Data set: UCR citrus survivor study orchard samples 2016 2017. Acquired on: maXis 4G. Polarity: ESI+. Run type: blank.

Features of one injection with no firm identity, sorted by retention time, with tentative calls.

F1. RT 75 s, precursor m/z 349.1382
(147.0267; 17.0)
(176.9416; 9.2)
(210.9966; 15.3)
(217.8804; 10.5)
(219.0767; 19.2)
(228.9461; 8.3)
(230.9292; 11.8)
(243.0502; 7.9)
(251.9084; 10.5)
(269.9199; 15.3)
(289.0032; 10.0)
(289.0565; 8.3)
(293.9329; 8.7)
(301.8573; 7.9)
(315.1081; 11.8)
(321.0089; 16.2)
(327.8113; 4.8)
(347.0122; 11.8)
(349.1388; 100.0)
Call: Ion formula probably C20H22NaO4+. Another ion of the same compound would help confirm this. Much of the strong signal is not assigned to this ion.

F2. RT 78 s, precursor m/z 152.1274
(89.0625; 11.7)
(123.0211; 5.5)
(134.0604; 4.6)
(134.9397; 5.7)
(135.1021; 100.0) (C6H15O3+)
(136.1030; 6.9)
(141.0715; 3.9)
(146.0294; 4.1)
(148.0333; 8.0)
(148.9243; 6.0)
(152.1274; 6.4) (C6H18NO3+ precursor)
Call: Ion formula probably C6H18NO3+. A better scan would help confirm this. Estimated probability 0.81.

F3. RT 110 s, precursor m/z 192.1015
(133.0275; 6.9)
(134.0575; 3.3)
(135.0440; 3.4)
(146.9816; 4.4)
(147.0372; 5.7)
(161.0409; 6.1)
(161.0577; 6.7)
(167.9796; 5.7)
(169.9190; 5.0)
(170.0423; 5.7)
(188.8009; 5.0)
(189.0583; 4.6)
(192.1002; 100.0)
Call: Ion formula probably C11H14NO2+. A better scan would help confirm this.

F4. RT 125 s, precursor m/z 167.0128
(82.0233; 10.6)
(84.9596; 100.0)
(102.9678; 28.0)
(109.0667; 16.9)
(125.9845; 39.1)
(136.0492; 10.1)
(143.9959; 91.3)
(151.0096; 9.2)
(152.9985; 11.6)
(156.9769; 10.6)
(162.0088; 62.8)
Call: Reads as inorganic or metal-containing ion. Estimated probability 0.80.

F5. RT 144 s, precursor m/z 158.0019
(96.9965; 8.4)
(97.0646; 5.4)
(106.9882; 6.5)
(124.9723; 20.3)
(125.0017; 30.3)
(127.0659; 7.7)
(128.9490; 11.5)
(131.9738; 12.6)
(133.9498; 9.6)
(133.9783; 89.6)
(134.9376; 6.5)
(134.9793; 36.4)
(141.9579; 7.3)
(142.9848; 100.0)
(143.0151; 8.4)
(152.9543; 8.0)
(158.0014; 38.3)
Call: Reads as inorganic or metal-containing ion. Estimated probability 0.80.

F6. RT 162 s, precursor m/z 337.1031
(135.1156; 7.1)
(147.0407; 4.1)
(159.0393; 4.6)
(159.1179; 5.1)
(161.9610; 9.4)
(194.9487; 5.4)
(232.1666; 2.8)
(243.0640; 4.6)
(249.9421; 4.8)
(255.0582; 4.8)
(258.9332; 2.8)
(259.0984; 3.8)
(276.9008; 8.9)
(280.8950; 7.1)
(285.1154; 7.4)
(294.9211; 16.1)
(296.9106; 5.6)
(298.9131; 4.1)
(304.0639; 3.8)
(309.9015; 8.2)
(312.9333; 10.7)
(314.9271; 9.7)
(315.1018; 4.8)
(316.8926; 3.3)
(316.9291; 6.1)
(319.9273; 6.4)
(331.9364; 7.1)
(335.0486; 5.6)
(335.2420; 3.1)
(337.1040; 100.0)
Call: Ion formula probably C18H18NaO5+. Another ion of the same compound would help confirm this.

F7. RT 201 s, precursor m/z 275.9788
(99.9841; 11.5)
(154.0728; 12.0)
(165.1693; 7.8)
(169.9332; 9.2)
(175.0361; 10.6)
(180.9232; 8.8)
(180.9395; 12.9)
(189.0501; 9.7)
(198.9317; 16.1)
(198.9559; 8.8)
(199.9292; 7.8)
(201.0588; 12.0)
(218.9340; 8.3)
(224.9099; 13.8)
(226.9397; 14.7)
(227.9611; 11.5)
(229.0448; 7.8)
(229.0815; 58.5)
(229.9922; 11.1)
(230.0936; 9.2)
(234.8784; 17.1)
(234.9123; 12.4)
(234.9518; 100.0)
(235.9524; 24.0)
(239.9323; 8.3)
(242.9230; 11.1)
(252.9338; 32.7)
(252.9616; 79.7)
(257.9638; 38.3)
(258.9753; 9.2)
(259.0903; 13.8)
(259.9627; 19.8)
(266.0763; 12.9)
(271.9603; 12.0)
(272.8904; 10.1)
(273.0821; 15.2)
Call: Reads as inorganic or metal-containing ion. A better scan would help confirm this. Estimated probability 0.76.

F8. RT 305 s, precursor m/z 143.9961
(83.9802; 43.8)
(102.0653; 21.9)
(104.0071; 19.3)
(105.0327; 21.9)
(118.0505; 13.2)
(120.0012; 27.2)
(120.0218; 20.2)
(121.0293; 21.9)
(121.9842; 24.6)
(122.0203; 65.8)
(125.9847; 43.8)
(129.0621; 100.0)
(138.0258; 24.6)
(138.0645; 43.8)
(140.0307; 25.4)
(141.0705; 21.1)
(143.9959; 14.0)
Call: Losses from the precursor: H2O to 125.9847.

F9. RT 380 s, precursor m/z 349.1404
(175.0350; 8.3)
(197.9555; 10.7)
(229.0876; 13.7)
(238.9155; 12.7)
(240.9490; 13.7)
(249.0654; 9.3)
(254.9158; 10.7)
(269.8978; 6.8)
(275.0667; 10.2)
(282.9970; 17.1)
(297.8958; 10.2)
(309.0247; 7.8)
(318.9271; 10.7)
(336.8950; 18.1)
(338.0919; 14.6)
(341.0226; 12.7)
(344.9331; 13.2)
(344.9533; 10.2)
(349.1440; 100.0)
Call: Ion formula probably C20H22NaO4+. Another ion of the same compound would help confirm this. Much of the strong signal is not assigned to this ion.

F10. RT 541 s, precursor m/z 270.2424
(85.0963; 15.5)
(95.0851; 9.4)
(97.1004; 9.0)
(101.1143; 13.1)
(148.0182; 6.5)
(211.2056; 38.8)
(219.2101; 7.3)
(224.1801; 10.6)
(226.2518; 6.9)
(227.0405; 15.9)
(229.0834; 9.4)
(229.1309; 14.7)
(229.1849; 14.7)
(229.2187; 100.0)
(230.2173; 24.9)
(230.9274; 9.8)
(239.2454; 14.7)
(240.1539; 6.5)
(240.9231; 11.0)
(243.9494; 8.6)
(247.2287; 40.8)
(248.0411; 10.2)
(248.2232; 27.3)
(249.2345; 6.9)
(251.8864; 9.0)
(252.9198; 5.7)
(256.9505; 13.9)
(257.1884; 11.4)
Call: Ion formula probably C16H32NO2+. Much of the strong signal is not assigned to this ion.

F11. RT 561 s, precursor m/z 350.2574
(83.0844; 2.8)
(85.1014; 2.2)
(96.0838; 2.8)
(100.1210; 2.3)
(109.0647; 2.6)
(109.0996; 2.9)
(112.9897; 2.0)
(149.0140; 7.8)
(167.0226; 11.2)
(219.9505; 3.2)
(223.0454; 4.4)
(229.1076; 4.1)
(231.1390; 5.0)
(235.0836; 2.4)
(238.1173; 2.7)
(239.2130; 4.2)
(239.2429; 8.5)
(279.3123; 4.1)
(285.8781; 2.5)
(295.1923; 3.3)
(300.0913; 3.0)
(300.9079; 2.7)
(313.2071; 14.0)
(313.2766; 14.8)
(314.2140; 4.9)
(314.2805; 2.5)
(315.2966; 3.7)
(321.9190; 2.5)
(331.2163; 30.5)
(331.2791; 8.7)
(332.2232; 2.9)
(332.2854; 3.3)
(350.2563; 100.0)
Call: Unknown.

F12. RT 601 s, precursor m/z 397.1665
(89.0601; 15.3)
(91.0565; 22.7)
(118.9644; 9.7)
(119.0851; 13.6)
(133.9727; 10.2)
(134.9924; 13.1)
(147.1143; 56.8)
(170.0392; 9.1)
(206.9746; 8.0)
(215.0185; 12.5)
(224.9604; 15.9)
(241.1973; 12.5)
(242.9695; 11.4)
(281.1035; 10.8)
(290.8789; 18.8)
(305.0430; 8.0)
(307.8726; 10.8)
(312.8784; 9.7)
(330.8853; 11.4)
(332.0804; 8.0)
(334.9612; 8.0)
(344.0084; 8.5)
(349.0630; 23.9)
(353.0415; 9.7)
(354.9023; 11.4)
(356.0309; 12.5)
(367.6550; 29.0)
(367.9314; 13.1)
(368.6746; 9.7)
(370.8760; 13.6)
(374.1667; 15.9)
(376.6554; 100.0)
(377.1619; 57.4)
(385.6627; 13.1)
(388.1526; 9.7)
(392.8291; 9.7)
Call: Losses from the precursor: HF to 377.1619.

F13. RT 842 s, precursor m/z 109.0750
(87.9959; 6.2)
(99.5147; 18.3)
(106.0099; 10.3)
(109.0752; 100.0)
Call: Ion formula probably C6H9N2+. A better scan would help confirm this.
